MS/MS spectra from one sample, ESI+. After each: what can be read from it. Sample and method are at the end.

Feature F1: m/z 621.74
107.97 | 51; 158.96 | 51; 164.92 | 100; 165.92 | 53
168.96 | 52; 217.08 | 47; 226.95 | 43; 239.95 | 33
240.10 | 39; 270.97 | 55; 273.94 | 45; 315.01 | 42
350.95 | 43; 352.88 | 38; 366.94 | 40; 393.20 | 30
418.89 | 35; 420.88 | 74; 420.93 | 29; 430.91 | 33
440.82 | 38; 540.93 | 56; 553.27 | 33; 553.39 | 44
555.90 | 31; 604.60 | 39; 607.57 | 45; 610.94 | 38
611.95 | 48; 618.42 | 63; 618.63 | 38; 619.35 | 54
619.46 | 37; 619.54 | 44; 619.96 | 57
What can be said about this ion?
Reads as inorganic or metal-containing ion. (p = 0.65). Observed at 572 s.

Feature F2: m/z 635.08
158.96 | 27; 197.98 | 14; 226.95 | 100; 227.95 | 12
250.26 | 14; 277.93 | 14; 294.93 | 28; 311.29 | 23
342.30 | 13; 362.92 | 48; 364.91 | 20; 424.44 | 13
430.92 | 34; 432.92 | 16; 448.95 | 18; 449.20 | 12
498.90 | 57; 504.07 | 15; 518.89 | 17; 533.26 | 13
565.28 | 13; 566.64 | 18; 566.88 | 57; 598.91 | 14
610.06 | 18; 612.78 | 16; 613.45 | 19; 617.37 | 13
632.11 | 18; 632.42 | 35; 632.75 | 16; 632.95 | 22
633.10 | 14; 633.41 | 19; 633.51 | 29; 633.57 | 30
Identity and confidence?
Reads as inorganic or metal-containing ion. (p = 0.65). Observed at 599 s.

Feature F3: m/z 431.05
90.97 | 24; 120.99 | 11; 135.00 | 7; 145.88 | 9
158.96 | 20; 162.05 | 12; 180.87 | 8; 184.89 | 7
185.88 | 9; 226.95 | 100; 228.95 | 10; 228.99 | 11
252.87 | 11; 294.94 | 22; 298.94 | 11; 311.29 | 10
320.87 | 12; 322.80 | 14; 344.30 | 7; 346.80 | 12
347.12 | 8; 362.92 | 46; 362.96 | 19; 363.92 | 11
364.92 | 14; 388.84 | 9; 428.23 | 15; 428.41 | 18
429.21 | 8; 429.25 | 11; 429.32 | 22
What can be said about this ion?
Reads as inorganic or metal-containing ion. (p = 0.65). Observed at 579 s.

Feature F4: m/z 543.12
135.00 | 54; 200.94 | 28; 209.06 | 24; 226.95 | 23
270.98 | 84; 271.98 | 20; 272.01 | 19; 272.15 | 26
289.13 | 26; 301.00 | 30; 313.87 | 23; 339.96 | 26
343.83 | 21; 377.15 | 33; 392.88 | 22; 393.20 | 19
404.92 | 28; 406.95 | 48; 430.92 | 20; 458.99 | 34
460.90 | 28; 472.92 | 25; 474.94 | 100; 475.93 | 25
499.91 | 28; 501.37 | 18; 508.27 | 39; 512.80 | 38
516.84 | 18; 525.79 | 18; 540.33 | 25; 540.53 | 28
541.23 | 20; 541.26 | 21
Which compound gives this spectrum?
Reads as inorganic or metal-containing ion. (p = 0.65). Observed at 595 s.

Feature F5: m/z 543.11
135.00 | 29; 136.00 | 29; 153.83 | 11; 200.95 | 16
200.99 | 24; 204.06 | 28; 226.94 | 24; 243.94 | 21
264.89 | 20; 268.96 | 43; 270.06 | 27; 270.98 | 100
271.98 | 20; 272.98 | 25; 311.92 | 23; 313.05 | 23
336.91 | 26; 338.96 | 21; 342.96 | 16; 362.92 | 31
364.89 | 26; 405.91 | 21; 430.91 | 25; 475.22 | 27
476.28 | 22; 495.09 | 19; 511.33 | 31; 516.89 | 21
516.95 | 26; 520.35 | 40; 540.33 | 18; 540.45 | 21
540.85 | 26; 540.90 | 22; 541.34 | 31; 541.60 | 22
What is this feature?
Reads as inorganic or metal-containing ion. (p = 0.65). Observed at 599 s.

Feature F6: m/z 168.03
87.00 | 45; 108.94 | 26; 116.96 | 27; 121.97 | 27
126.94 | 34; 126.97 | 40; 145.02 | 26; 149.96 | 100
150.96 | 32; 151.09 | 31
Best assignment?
Reads as inorganic or metal-containing ion. (p = 0.65). Observed at 69 s.

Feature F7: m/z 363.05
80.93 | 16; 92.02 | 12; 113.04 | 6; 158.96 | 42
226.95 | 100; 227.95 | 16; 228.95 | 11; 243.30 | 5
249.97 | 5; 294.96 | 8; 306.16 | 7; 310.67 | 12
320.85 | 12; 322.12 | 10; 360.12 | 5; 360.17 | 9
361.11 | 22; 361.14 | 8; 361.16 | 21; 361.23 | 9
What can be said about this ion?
Reads as inorganic or metal-containing ion. This scan alone may not settle the call. (p = 0.78). Observed at 579 s.

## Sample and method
Source given for the study: Homo sapiens
Mass spectrometer: maXis
Study: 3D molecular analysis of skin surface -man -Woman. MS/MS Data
